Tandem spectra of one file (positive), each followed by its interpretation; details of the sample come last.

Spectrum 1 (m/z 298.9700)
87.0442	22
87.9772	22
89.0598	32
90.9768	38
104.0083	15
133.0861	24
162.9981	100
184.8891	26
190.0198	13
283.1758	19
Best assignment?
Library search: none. No formula scored well. By mass alone: 89.0598 C4H9O2+, 87.0442 C4H7O2+. Often a marker: 89.0598 (polyethylene glycol unit); isomers are possible. Eluted at 7.6 min.

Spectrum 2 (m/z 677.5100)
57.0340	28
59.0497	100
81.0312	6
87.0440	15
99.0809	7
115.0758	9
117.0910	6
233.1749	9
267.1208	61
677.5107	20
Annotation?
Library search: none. No formula scored well. By mass alone: 87.0440 C4H7O2+, 59.0497 C3H7O+, 57.0340 C3H5O+. Eluted at 7.6 min.

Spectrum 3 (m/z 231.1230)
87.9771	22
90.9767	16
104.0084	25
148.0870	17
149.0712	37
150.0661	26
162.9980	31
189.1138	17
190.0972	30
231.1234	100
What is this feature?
Composition C12H15N4O+; not identified further. A better scan would help confirm this. Eluted at 7.6 min.

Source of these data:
Organism: Homo sapiens
Mass spectrometer: Q Exactive
Time: day 6
Material: feces
Extract: ethanol-water (9:1)
Method: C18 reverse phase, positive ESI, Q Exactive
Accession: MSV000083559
